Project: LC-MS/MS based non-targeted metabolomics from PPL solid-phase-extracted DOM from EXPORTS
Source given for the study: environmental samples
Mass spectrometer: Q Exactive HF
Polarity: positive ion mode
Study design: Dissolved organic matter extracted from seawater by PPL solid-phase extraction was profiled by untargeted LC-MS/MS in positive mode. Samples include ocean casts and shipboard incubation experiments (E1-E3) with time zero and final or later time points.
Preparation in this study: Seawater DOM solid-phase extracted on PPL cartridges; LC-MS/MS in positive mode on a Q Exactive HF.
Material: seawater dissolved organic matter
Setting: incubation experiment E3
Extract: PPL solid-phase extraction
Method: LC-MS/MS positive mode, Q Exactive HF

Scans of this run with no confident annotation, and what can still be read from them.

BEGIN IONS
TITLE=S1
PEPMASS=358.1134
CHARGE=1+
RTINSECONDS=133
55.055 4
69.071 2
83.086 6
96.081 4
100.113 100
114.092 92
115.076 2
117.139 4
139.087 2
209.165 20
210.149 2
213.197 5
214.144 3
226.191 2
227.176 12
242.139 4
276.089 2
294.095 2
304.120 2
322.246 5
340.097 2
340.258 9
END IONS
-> Likely formula C15H19NO9 ([M+H]+, ion C15H20NO9+). A better scan would help confirm this. Estimated probability 0.78.
Annotated peaks: 242.139 C12H20NO4+; 114.092 C6H12NO+; 100.113 C6H14N+; 96.081 C6H10N+; 83.086 C6H11+; 55.055 C4H7+

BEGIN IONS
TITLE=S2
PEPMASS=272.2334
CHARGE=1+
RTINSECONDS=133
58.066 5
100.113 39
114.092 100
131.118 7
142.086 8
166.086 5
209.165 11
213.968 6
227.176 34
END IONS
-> Losses from the precursor: C2H7N to 227.176. Ranked ion formulas (unconfirmed): C14H30N3O2+ (80% of fragment height). The first would be C14H29N3O2 as [M+H]+. Under C14H30N3O2+: fragments: 227.176 C12H23N2O2+, 209.165 C12H21N2O+, 142.086 C7H12NO2+, 131.118 C6H15N2O+, 114.092 C6H12NO+, 100.113 C6H14N+, 58.066 C3H8N+.

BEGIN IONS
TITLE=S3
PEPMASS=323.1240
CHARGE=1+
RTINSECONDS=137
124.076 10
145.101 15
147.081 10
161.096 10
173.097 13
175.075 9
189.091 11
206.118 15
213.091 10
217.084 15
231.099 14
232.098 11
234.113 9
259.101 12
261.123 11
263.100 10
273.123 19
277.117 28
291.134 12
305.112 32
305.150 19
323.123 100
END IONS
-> Low-mass fragments fit 161.096 C11H13O+, 124.076 C7H10NO+.
